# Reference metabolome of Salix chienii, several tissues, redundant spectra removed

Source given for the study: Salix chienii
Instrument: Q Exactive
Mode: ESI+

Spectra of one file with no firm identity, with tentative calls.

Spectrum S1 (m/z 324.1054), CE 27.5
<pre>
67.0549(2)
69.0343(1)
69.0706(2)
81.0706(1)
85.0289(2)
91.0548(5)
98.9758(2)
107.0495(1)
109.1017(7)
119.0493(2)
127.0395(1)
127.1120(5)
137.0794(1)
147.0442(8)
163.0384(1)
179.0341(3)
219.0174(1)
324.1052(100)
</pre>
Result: Low-mass fragments fit 127.1120 C8H15O+, 127.0395 C6H7O3+, 109.1017 C8H13+, 107.0495 C7H7O+, 91.0548 C7H7+, 85.0289 C4H5O2+, 81.0706 C6H9+, 69.0706 C5H9+, 69.0343 C4H5O+, 67.0549 C5H7+. Commonly read as 91.0548 (benzyl or tropylium), though other structures fit. Ranked ion formulas (unconfirmed): C13H19NNaO7+ (score 0.23, explains 74%).

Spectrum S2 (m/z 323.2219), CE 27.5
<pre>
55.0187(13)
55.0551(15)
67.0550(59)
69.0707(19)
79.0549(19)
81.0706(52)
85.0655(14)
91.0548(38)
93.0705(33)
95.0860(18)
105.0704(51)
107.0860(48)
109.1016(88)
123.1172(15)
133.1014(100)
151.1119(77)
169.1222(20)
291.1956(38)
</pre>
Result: Tentatively the lipid FA 18:4;O2 methyl ester (C19H30O4, [M+H]+).
Assigned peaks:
- 291.1956 = C18H27O3+ (loss of CH4O)
- 169.1222 = C10H17O2+
- 151.1119 = C10H15O+
- 133.1014 = C10H13+
- 123.1172 = C9H15+
- 109.1016 = C8H13+
- 107.0860 = C8H11+
- 105.0704 = C8H9+
- 95.0860 = C7H11+
- 93.0705 = C7H9+
- 91.0548 = C7H7+
- 85.0655 = C5H9O+
- 81.0706 = C6H9+
- 79.0549 = C6H7+
- 69.0707 = C5H9+
- 67.0550 = C5H7+
- 55.0551 = C4H7+
- 55.0187 = C3H3O+

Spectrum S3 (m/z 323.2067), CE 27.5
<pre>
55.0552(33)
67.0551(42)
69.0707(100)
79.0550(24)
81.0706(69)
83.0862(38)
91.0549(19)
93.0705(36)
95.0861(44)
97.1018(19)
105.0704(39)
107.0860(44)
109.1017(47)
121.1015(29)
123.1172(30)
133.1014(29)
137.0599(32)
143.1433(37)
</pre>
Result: Tentative composition C15H31O7+. This spectrum alone may not be enough to confirm it.
Assigned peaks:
- 143.1433 = C9H19O+
- 137.0599 = C8H9O2+
- 133.1014 = C10H13+
- 123.1172 = C9H15+
- 121.1015 = C9H13+
- 109.1017 = C8H13+
- 107.0860 = C8H11+
- 105.0704 = C8H9+
- 97.1018 = C7H13+
- 95.0861 = C7H11+
- 93.0705 = C7H9+
- 91.0549 = C7H7+
- 83.0862 = C6H11+
- 81.0706 = C6H9+
- 79.0550 = C6H7+
- 69.0707 = C5H9+
- 67.0551 = C5H7+
- 55.0552 = C4H7+

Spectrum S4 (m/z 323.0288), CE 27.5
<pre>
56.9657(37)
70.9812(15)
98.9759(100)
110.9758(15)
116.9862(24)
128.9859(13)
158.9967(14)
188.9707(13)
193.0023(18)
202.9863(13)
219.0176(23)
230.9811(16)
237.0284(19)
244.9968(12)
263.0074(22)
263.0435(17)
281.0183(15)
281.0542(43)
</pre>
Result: Reads as calcium adduct ion (CaC9H15O10+).

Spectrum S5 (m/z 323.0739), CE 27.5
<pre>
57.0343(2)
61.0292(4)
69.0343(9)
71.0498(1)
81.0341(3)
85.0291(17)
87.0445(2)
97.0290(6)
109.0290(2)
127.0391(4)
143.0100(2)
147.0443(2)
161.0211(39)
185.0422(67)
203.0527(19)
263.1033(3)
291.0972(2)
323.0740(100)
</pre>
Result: Tentatively Benzoic acid + 1O, O-Hex, O=C(O)c1ccccc1OC1OC(CO)C(O)C(O)C1O or a related isomer (C13H16O8, [M+Na]+). Likely class: Organooxygen compounds.
Assigned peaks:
- 323.0740 = C13H16NaO8+ precursor
- 203.0527 = C6H12NaO6+
- 185.0422 = C6H10NaO5+
- 161.0211 = C7H6NaO3+
- 127.0391 = C6H7O3+
- 97.0290 = C5H5O2+
- 85.0291 = C4H5O2+
- 81.0341 = C5H5O+
- 69.0343 = C4H5O+
- 61.0292 = C2H5O2+
Candidates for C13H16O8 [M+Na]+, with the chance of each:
- Benzoic acid + 1O, O-Hex, O=C(O)c1ccccc1OC1OC(CO)C(O)C(O)C1O: 13%
- glucosyl salicylate, O=C(OC1OC(CO)C(O)C(O)C1O)c1ccccc1O: 6%
- none of these: 81%

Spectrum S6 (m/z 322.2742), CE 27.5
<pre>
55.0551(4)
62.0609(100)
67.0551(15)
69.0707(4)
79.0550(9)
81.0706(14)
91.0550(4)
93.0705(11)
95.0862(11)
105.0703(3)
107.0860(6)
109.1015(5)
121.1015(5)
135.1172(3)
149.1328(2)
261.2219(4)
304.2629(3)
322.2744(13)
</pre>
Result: Tentatively the lipid NAE 18:3 (C20H35NO2, [M+H]+).
Assigned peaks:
- 322.2744 = C20H36NO2+ precursor
- 121.1015 = C9H13+
- 109.1015 = C8H13+
- 107.0860 = C8H11+
- 95.0862 = C7H11+
- 93.0705 = C7H9+
- 91.0550 = C7H7+
- 81.0706 = C6H9+
- 79.0550 = C6H7+
- 67.0551 = C5H7+
- 62.0609 = C2H8NO+

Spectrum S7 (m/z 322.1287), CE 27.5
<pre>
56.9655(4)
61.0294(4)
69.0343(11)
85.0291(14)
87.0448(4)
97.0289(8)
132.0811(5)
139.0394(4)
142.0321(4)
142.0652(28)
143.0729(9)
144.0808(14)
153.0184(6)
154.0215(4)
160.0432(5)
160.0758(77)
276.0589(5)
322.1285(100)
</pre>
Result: Ion C16H20NO6+, likely [M+H]+ of C16H19NO6; structure open.
Assigned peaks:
- 322.1285 = C16H20NO6+ precursor
- 160.0758 = C10H10NO+
- 153.0184 = C7H5O4+
- 144.0808 = C10H10N+
- 143.0729 = C10H9N+•
- 142.0652 = C10H8N+
- 139.0394 = C7H7O3+
- 132.0811 = C9H10N+
- 97.0289 = C5H5O2+
- 87.0448 = C4H7O2+
- 85.0291 = C4H5O2+
- 69.0343 = C4H5O+
- 61.0294 = C2H5O2+

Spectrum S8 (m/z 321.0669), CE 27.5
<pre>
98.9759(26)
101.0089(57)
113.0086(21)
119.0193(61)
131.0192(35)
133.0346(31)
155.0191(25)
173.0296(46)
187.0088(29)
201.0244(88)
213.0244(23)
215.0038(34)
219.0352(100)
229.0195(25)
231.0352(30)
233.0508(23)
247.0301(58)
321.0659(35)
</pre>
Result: Not annotated.

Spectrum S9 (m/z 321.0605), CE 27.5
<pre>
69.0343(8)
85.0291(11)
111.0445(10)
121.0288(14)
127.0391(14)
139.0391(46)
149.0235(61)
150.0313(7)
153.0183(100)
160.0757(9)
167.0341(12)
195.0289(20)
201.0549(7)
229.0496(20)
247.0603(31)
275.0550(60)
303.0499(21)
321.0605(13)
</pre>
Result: [M+H]+ of C15H12O8; best candidate, uncertain: Dihydromyricetin, O=C1c2c(O)cc(O)cc2OC(c2cc(O)c(O)c(O)c2)C1O. Likely class: Flavonoids.
Assigned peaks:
- 321.0605 = C15H13O8+ precursor
- 303.0499 = C15H11O7+ (loss of H2O)
- 275.0550 = C14H11O6+ (loss of CH2O2)
- 247.0603 = C13H11O5+ (loss of C2H2O3)
- 229.0496 = C13H9O4+ (loss of C2H4O4)
- 201.0549 = C12H9O3+
- 195.0289 = C9H7O5+
- 167.0341 = C8H7O4+
- 153.0183 = C7H5O4+
- 149.0235 = C8H5O3+
- 139.0391 = C7H7O3+
- 127.0391 = C6H7O3+
- 121.0288 = C7H5O2+
- 111.0445 = C6H7O2+
- 85.0291 = C4H5O2+
- 69.0343 = C4H5O+
Candidates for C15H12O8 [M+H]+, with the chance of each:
- Dihydromyricetin, O=C1c2c(O)cc(O)cc2OC(c2cc(O)c(O)c(O)c2)C1O: 64%
- O=C1C(O)c2c(O)cc(O)cc2OC1c1ccc(O)c(O)c1O: 15%
- O=C1c2c(O)cc(O)cc2OC(c2cc(O)c(O)cc2O)C1O: 5%
- O=C1c2c(O)cc(O)cc2OC(c2c(O)cc(O)cc2O)C1O: 5%
- none of these: 11%

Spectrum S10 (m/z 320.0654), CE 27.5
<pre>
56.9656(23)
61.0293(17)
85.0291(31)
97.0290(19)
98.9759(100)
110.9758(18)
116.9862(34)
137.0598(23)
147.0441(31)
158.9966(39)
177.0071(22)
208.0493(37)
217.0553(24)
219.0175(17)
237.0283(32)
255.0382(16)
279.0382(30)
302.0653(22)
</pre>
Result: Neutral losses: C8H13NO5 to 116.9862. Low-mass fragments fit 97.0290 C5H5O2+, 85.0291 C4H5O2+. Ranked ion formulas (unconfirmed): C8H20NO8P2+ (score 0.31, explains 69%).

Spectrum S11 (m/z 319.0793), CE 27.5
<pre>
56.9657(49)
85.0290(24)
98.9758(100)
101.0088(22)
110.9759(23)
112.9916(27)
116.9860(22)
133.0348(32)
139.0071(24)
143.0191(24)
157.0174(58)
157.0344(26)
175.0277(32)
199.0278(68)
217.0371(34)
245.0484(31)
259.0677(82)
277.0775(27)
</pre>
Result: Reads as calcium adduct ion (CaC14H19N2O2S+).

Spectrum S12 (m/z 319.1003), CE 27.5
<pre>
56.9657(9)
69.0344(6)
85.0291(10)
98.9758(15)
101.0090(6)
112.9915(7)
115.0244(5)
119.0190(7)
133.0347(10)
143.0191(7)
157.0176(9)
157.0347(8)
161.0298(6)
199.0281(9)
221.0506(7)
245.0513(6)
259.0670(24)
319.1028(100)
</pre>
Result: Low-mass fragments fit 85.0291 C4H5O2+, 69.0344 C4H5O+.

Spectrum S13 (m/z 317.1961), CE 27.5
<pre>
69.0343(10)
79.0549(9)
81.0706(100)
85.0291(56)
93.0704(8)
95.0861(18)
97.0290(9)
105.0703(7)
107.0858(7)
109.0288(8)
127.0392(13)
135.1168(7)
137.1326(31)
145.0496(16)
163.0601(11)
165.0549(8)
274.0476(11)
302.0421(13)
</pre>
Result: Ion C16H29O6+, likely [M+H]+ of C16H28O6; structure open.
Assigned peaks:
- 165.0549 = C9H9O3+
- 163.0601 = C6H11O5+
- 145.0496 = C6H9O4+
- 137.1326 = C10H17+
- 135.1168 = C10H15+
- 127.0392 = C6H7O3+
- 109.0288 = C6H5O2+
- 107.0858 = C8H11+
- 105.0703 = C8H9+
- 97.0290 = C5H5O2+
- 95.0861 = C7H11+
- 93.0704 = C7H9+
- 85.0291 = C4H5O2+
- 81.0706 = C6H9+
- 79.0549 = C6H7+
- 69.0343 = C4H5O+

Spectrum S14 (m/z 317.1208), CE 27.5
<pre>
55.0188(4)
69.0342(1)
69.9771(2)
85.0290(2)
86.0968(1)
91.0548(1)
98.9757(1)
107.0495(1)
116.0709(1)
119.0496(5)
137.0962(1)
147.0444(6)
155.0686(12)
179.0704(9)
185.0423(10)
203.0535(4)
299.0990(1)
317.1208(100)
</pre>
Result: Tentative composition C12H22NaO8+.
Assigned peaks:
- 317.1208 = C12H22NaO8+ precursor
- 203.0535 = C6H12NaO6+
- 185.0423 = C6H10NaO5+
- 179.0704 = C10H11O3+
- 155.0686 = C6H12NaO3+
- 147.0444 = C9H7O2+
- 137.0962 = C9H13O+
- 119.0496 = C8H7O+
- 107.0495 = C7H7O+
- 91.0548 = C7H7+
- 85.0290 = C4H5O2+
- 69.0342 = C4H5O+
- 55.0188 = C3H3O+

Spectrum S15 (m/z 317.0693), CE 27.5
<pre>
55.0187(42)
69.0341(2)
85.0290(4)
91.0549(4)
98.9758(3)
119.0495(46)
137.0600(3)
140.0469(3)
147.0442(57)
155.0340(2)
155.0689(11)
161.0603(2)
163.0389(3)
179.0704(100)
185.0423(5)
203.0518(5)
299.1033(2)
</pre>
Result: Ranked ion formulas (unconfirmed): C13H17O7S+ (score 0.17, explains 75%).

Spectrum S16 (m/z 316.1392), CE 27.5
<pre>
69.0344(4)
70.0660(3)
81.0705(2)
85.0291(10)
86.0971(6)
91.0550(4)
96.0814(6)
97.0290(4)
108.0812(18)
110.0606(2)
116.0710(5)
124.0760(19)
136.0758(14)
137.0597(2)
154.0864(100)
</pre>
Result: Ion C14H22NO7+, likely [M+H]+ of C14H21NO7; structure open. Likely class: Organooxygen compounds.
Assigned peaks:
- 154.0864 = C8H12NO2+
- 136.0758 = C8H10NO+
- 124.0760 = C7H10NO+
- 116.0710 = C5H10NO2+
- 108.0812 = C7H10N+
- 96.0814 = C6H10N+
- 86.0971 = C5H12N+
- 85.0291 = C4H5O2+

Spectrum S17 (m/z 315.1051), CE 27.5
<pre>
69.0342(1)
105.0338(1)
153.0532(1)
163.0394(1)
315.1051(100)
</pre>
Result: Tentative composition C12H20NaO8+.
Assigned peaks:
- 315.1051 = C12H20NaO8+ precursor
- 163.0394 = C9H7O3+
- 153.0532 = C6H10NaO3+
- 105.0338 = C7H5O+
- 69.0342 = C4H5O+
Candidates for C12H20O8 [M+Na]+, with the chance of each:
- CC=CC(=O)OCCOC1OC(CO)C(O)C(O)C1O: 4%
- C=C(C)C(=O)OCCOC1OC(CO)C(O)C(O)C1O: 4%
- CC(=O)CCCC(=O)OC1OC(CO)C(O)C(O)C1O (in silico): 3%
- none of these: 89%

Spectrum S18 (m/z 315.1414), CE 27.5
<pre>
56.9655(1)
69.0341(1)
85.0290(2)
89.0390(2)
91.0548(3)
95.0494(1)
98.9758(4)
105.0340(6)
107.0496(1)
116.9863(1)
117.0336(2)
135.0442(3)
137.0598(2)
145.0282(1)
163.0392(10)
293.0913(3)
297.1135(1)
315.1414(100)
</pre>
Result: Low-mass fragments fit 107.0496 C7H7O+, 95.0494 C6H7O+, 91.0548 C7H7+, 89.0390 C7H5+, 85.0290 C4H5O2+, 69.0341 C4H5O+. Commonly read as 91.0548 (benzyl or tropylium), though other structures fit.

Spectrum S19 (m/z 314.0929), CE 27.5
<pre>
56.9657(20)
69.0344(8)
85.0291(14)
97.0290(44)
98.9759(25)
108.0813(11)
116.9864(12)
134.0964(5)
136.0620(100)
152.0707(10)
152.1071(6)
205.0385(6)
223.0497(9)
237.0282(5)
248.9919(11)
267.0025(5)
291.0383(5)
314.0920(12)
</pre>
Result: Low-mass fragments fit 136.0620 C5H6N5+, 108.0813 C7H10N+, 97.0290 C5H5O2+, 85.0291 C4H5O2+, 69.0344 C4H5O+. Commonly read as 136.0620 (protonated adenine), though other structures fit. Ranked ion formulas (unconfirmed): C11H16N5O4S+ (score 0.11, explains 72%). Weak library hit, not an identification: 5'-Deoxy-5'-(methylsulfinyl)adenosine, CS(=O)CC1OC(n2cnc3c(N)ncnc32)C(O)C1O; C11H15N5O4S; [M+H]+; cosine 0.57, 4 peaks.

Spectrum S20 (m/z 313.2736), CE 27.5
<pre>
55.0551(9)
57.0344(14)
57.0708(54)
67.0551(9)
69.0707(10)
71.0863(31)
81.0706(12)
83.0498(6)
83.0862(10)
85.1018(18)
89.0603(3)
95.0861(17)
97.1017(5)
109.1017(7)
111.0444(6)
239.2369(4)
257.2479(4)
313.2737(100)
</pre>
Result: Likely the lipid MG 16:0 (C19H38O4, [M+H-H2O]+).
Assigned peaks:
- 313.2737 = C19H37O3+ precursor
- 257.2479 = C16H33O2+ (loss of C3H4O)
- 239.2369 = C16H31O+ (loss of C3H6O2)
- 111.0444 = C6H7O2+
- 109.1017 = C8H13+
- 97.1017 = C7H13+
- 95.0861 = C7H11+
- 85.1018 = C6H13+
- 83.0862 = C6H11+
- 83.0498 = C5H7O+
- 81.0706 = C6H9+
- 71.0863 = C5H11+
- 69.0707 = C5H9+
- 67.0551 = C5H7+
- 57.0708 = C4H9+
- 57.0344 = C3H5O+
- 55.0551 = C4H7+

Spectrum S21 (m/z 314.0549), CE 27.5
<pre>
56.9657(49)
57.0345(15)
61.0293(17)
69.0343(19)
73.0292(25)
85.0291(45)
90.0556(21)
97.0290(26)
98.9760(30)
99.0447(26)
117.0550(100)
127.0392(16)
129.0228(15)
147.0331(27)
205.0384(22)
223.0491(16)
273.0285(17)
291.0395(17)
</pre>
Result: Low-mass fragments fit 127.0392 C6H7O3+, 117.0550 C5H9O3+, 99.0447 C5H7O2+, 97.0290 C5H5O2+, 90.0556 C3H8NO2+, 85.0291 C4H5O2+, 73.0292 C3H5O2+, 69.0343 C4H5O+.

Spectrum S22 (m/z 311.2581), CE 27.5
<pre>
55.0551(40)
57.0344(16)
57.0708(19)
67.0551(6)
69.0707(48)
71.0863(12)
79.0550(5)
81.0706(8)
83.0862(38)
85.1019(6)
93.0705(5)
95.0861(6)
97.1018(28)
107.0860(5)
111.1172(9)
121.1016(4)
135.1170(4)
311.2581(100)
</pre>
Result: Tentatively the lipid MG 16:1 (C19H36O4, [M+H-H2O]+).
Assigned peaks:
- 311.2581 = C19H35O3+ precursor
- 135.1170 = C10H15+
- 121.1016 = C9H13+
- 111.1172 = C8H15+
- 107.0860 = C8H11+
- 97.1018 = C7H13+
- 95.0861 = C7H11+
- 93.0705 = C7H9+
- 85.1019 = C6H13+
- 83.0862 = C6H11+
- 81.0706 = C6H9+
- 79.0550 = C6H7+
- 71.0863 = C5H11+
- 69.0707 = C5H9+
- 67.0551 = C5H7+
- 57.0708 = C4H9+
- 57.0344 = C3H5O+
- 55.0551 = C4H7+

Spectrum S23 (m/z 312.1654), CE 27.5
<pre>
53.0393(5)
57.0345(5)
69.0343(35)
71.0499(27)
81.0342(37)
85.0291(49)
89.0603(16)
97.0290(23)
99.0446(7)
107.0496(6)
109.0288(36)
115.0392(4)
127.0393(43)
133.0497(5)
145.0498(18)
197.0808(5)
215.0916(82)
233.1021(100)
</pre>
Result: Tentative composition C12H26NO8+.
Assigned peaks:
- 233.1021 = C10H17O6+ (loss of C2H9NO2)
- 215.0916 = C10H15O5+ (loss of C2H11NO3)
- 197.0808 = C10H13O4+
- 145.0498 = C6H9O4+
- 133.0497 = C5H9O4+
- 127.0393 = C6H7O3+
- 115.0392 = C5H7O3+
- 109.0288 = C6H5O2+
- 107.0496 = C7H7O+
- 99.0446 = C5H7O2+
- 97.0290 = C5H5O2+
- 89.0603 = C4H9O2+
- 85.0291 = C4H5O2+
- 81.0342 = C5H5O+
- 71.0499 = C4H7O+
- 69.0343 = C4H5O+
- 57.0345 = C3H5O+
- 53.0393 = C4H5+

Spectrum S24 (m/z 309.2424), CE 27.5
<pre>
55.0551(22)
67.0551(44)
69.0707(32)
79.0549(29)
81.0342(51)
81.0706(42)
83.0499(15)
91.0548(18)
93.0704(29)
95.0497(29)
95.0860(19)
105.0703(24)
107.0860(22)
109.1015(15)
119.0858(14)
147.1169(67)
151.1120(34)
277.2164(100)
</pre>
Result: Tentatively the lipid FA 18:3;O methyl ester (C19H32O3, [M+H]+).
Assigned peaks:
- 277.2164 = C18H29O2+ (loss of CH4O)
- 151.1120 = C10H15O+
- 147.1169 = C11H15+
- 119.0858 = C9H11+
- 109.1015 = C8H13+
- 107.0860 = C8H11+
- 105.0703 = C8H9+
- 95.0860 = C7H11+
- 95.0497 = C6H7O+
- 93.0704 = C7H9+
- 91.0548 = C7H7+
- 83.0499 = C5H7O+
- 81.0706 = C6H9+
- 81.0342 = C5H5O+
- 79.0549 = C6H7+
- 69.0707 = C5H9+
- 67.0551 = C5H7+
- 55.0551 = C4H7+

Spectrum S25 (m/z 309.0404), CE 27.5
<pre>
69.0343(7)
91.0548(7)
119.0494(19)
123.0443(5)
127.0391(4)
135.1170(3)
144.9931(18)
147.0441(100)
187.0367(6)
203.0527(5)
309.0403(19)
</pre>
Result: Low-mass fragments fit 91.0548 C7H7+, 69.0343 C4H5O+. Ranked ion formulas (unconfirmed): C12H14NaO6S+ (score 0.46, explains 90%).
